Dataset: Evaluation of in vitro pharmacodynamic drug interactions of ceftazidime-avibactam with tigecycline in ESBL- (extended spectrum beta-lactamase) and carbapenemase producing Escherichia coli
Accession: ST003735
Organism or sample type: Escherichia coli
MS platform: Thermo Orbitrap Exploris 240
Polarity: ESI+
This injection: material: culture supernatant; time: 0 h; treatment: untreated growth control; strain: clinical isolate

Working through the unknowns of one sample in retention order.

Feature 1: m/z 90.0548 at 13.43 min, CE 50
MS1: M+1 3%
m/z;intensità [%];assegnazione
44.049;100;C2H6N+ loss of CH2O2
90.055;4;precursor
Call: The ion is C3H8NO2+. A better scan would help confirm this.
Possible structures for C3H7NO2 [M+H]+ (probability): Alanine, CC(N)C(=O)O (10%); beta-Alanine, NCCC(=O)O (4%); Sarcosine, CNCC(=O)O (4%); not listed (82%)

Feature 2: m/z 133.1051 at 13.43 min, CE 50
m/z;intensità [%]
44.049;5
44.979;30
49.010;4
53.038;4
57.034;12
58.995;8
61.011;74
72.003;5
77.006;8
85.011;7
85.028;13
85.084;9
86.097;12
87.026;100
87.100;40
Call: The ion is C6H14NO2+. The selected precursor is its M+1 isotope peak. The spectrum may be mixed.

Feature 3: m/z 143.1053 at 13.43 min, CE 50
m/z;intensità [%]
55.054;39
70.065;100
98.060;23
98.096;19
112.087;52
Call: Small ions: 112.087 C5H10N3+, 98.096 C6H12N+, 98.060 C5H8NO+, 70.065 C4H8N+, 55.054 C4H7+. Commonly read as 70.065 (proline immonium), though other structures fit. No formula scored well. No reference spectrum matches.

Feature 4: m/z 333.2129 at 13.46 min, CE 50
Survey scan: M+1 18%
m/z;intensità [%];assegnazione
53.998;3;
55.054;4;
58.065;13;C3H8N+
60.045;14;C2H6NO+
72.081;75;C4H10N+
84.081;100;C5H10N+
91.054;28;C7H7+
92.058;10;
101.107;6;C5H13N2+
129.102;34;C6H13N2O+
129.170;4;
130.086;33;C6H12NO2+
140.144;10;C9H18N+
147.113;23;C6H15N2O2+
159.113;9;C7H15N2O2+
174.128;7;C12H16N+
187.111;4;
212.088;4;
216.134;8;C9H18N3O3+
234.145;34;C9H20N3O4+ loss of C5H9NO
241.271;9;
333.213;5;precursor
Call: [M+H]+ of C14H28N4O5; a weak lead is valylseryllysine, CC(C)C(N)C(=O)NC(CO)C(=O)NC(CCCCN)C(=O)O or something close to it. Likely class: Polypeptides.
Possible structures for C14H28N4O5 [M+H]+ (probability): valylseryllysine, CC(C)C(N)C(=O)NC(CO)C(=O)NC(CCCCN)C(=O)O (59%); not listed (41%)

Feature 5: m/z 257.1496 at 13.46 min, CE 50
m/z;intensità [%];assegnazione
54.906;6;
67.093;5;
70.065;22;C4H8N+
74.060;6;C3H8NO+
84.081;36;C5H10N+
85.084;4;
98.060;59;C5H8NO+
98.096;100;C6H12N+
110.071;50;
126.055;9;C6H8NO2+
126.123;4;
129.102;8;C6H13N2O+
129.925;5;
139.087;13;C7H11N2O+
156.077;29;
195.149;5;C11H19N2O+ loss of CH2O3
223.145;14;
Call: Likely formula C12H20N2O4 ([M+H]+, ion C12H21N2O4+). Likely class: Carboxylic acids and derivatives. The spectrum may be mixed.
Possible structures for C12H20N2O4 [M+H]+ (probability): CCC(C)C(NC(=O)CN1CCCC1=O)C(=O)O (10%); CC(C)CC(NC(=O)C1CCCN1C=O)C(=O)O (in silico) (6%); CCC(C)C(NC(=O)C1CCCN1C=O)C(=O)O (in silico) (5%); CC(C)CC(NC(=O)CN1CCCC1=O)C(=O)O (3%); not listed (76%)

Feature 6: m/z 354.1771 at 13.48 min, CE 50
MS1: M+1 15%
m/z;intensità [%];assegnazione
60.044;25;C2H6NO+
84.081;92;C5H10N+
119.061;53;C7H7N2+
134.071;34;C7H8N3+
136.087;62;C7H10N3+
147.055;32;C8H7N2O+
162.067;35;C10H10O2+•
164.081;100;C8H10N3O+
250.106;24;C11H14N4O3+•
308.171;35;C14H22N5O3+ loss of CH2O2
Call: Likely formula C15H23N5O5 ([M+H]+, ion C15H24N5O5+).

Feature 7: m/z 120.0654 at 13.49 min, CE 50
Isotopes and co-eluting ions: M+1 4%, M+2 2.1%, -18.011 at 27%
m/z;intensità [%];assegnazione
42.034;6;C2H4N+ loss of C2H6O3
56.049;64;C3H6N+ loss of CH2O2 + H2O
57.033;6;C3H5O+ loss of CH5NO2
74.060;63;C3H8NO+ loss of CH2O2
77.038;8;
84.044;4;
91.054;11;
93.070;20;
95.049;3;
102.055;14;C4H8NO2+ loss of H2O
103.054;100;
105.045;3;
Call: The ion is C4H10NO3+. Likely class: Carboxylic acids and derivatives.

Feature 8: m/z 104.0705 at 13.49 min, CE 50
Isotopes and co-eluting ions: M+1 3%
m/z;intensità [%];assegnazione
45.033;4;
56.049;100;C3H6N+ loss of CH4O2
57.033;8;C3H5O+ loss of CH5NO
58.065;15;C3H8N+ loss of CH2O2
61.011;49;
69.033;7;C4H5O+ loss of H2O + NH3
74.060;4;C3H8NO+ loss of CH2O
86.060;2;
87.044;10;C4H7O2+ loss of NH3
104.071;7;precursor
Call: Likely formula C4H9NO2 ([M+H]+, ion C4H10NO2+).
Possible structures for C4H9NO2 [M+H]+ (probability): (3-aminooxetan-3-yl)methanol, NC1(CO)COC1 (11%); not listed (89%)

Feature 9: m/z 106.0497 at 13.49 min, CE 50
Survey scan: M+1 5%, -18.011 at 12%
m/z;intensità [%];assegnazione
42.034;11;C2H4N+ loss of CH2O2 + H2O
60.044;100;C2H6NO+ loss of CH2O2
88.039;9;C3H6NO2+ loss of H2O
91.043;3;
106.050;5;precursor
Call: Likely SERINE, NC(CO)C(=O)O (C3H7NO3, [M+H]+). Likely class: Carboxylic acids and derivatives.
Possible structures for C3H7NO3 [M+H]+ (probability): SERINE, NC(CO)C(=O)O (72%); not listed (28%)

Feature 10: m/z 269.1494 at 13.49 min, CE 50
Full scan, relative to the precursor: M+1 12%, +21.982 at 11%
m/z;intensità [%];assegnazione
67.054;5;C5H7+
83.060;7;C4H7N2+
84.081;100;C5H10N+
85.065;6;C5H9O+
86.097;8;C5H12N+
110.071;48;
130.086;15;C6H12NO2+
140.070;21;C7H10NO2+
156.077;25;
224.128;17;C12H18NO3+ loss of CH3NO
226.083;4;
269.150;16;precursor
Call: Tentative composition C13H21N2O4+. Likely class: Carboxylic acids and derivatives.

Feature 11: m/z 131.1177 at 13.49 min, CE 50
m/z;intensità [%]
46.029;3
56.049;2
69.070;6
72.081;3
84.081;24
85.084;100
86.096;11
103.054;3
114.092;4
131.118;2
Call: Likely formula C6H14N2O ([M+H]+, ion C6H15N2O+). Some main peaks are unassigned, so the spectrum may be mixed. The spectrum may be mixed.

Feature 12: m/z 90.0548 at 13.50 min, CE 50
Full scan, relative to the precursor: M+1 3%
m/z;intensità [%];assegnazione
44.049;100;C2H6N+ loss of CH2O2
90.055;4;precursor
Call: [M+H]+ of C3H7NO2; best candidate, uncertain: Alanine, CC(N)C(=O)O. Likely class: Carboxylic acids and derivatives.
Possible structures for C3H7NO2 [M+H]+ (probability): Alanine, CC(N)C(=O)O (51%); Sarcosine, CNCC(=O)O (13%); not listed (36%)

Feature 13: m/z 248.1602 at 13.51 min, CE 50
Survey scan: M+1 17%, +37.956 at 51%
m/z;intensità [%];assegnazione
56.050;10;C3H6N+
64.035;4;
70.065;35;C4H8N+
74.060;42;C3H8NO+
77.027;10;
84.081;100;C5H10N+
110.072;13;C5H8N3+
124.018;5;
129.102;24;C6H13N2O+
130.086;28;C6H12NO2+
147.113;19;C6H15N2O2+
156.077;8;
248.160;4;precursor
Call: [M+H]+ of C10H21N3O4; probably Thr-Lys, CC(O)C(N)C(=O)NC(CCCCN)C(=O)O or a near isomer. Likely class: Carboxylic acids and derivatives.
Possible structures for C10H21N3O4 [M+H]+ (probability): Thr-Lys, CC(O)C(N)C(=O)NC(CCCCN)C(=O)O (72%); not listed (28%)

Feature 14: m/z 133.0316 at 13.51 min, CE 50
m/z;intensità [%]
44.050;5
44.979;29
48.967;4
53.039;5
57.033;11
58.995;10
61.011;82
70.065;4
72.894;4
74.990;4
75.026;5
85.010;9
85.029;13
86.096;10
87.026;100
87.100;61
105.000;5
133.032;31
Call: Mass differences fit CH2O2 to 87.026. Small ions: 85.029 C4H5O2+, 57.033 C3H5O+. No formula scored well. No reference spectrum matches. The spectrum may be mixed.

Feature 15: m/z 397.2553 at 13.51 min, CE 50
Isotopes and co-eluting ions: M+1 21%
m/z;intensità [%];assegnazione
60.923;4;
84.081;82;C5H10N+
86.096;9;C5H12N+
101.108;4;C5H13N2+
110.071;100;C5H8N3+
129.102;28;C6H13N2O+
156.077;83;C6H10N3O2+
269.160;5;C12H21N4O3+
315.758;4;
Call: [M+H]+ of C18H32N6O4; a weak lead is CC(C)CC(NC(=O)C(N)CCCCN)C(=O)NC(Cc1cnc[nH]1)C(=O)O or something close to it. Likely class: Polypeptides.
Possible structures for C18H32N6O4 [M+H]+ (probability): CC(C)CC(NC(=O)C(N)CCCCN)C(=O)NC(Cc1cnc[nH]1)C(=O)O (7%); CCC(C)C(NC(=O)C(N)CCCCN)C(=O)NC(Cc1cnc[nH]1)C(=O)O (7%); not listed (86%)

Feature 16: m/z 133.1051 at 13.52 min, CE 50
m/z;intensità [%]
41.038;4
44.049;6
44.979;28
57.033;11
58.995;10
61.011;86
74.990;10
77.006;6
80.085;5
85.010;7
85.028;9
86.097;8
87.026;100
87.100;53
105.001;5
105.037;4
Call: The ion is C6H14NO2+. The selected precursor is its M+1 isotope peak. The spectrum may be mixed.

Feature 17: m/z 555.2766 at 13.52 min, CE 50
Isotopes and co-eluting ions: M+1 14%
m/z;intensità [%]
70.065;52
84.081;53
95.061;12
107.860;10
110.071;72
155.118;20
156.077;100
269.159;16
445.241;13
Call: Small ions: 156.077 C6H10N3O2+, 155.118 C8H15N2O+, 110.071 C5H8N3+, 95.061 C5H7N2+, 84.081 C5H10N+, 70.065 C4H8N+. Commonly read as 110.071 (histidine immonium), 84.081 (lysine or pipecolate immonium), 70.065 (proline immonium), though other structures fit. Ranked ion formulas (unconfirmed): C24H39N6O9+ 0.14. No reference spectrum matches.

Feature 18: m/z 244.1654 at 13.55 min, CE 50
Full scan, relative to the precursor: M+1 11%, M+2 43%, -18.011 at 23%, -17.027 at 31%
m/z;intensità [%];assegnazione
56.050;3;
70.065;68;C4H8N+
84.081;100;C5H10N+
101.107;3;
110.071;3;
111.075;3;
116.071;6;C5H10NO2+
129.103;5;C6H13N2O+
130.086;4;
147.112;7;C6H15N2O2+ loss of C5H7NO
244.166;3;precursor
Call: [M+H]+ of C11H21N3O3; a weak lead is Lysylproline, NCCCCC(N)C(=O)N1CCCC1C(=O)O or something close to it. Likely class: Carboxylic acids and derivatives.
Possible structures for C11H21N3O3 [M+H]+ (probability): Lysylproline, NCCCCC(N)C(=O)N1CCCC1C(=O)O (17%); prolyllysine, NCCCCC(NC(=O)C1CCCN1)C(=O)O (14%); not listed (69%)

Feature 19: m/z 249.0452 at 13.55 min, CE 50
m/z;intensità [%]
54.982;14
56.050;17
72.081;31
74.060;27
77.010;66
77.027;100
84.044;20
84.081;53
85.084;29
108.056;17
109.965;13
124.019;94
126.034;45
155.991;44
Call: Small ions: 108.056 C5H6N3+, 56.050 C3H6N+. No formula scored well. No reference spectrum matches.

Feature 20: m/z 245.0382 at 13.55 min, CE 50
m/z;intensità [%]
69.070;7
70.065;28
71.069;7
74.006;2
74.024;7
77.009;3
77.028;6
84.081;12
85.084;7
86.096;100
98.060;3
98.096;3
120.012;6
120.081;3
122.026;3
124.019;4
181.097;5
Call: Small ions: 74.024 C2H4NO2+. No formula scored well. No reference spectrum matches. The spectrum may be mixed.

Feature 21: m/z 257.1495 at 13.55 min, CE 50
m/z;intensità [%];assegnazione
70.065;22;C4H8N+
74.060;5;C3H8NO+
84.081;20;C5H10N+
98.060;48;C5H8NO+
98.096;100;C6H12N+
110.071;38;
112.112;6;C7H14N+
126.055;5;C6H8NO2+
139.087;9;C7H11N2O+
156.077;20;
223.144;10;
Call: Likely formula C12H20N2O4 ([M+H]+, ion C12H21N2O4+). Likely class: Carboxylic acids and derivatives. The spectrum may be mixed.
Possible structures for C12H20N2O4 [M+H]+ (probability): CCC(C)C(NC(=O)CN1CCCC1=O)C(=O)O (10%); CC(C)CC(NC(=O)C1CCCN1C=O)C(=O)O (in silico) (6%); CCC(C)C(NC(=O)C1CCCN1C=O)C(=O)O (in silico) (5%); CC(C)CC(NC(=O)CN1CCCC1=O)C(=O)O (3%); not listed (76%)

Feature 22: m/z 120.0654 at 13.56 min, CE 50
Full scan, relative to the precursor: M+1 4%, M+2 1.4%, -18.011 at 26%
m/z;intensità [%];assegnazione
42.034;4;
46.029;2;
56.049;59;C3H6N+ loss of CH2O2 + H2O
57.033;7;C3H5O+ loss of CH5NO2
74.060;63;C3H8NO+ loss of CH2O2
77.039;6;
84.045;3;
91.054;10;
93.070;21;
95.049;2;
102.055;14;C4H8NO2+ loss of H2O
103.054;100;
Call: The ion is C4H10NO3+. Likely class: Carboxylic acids and derivatives.
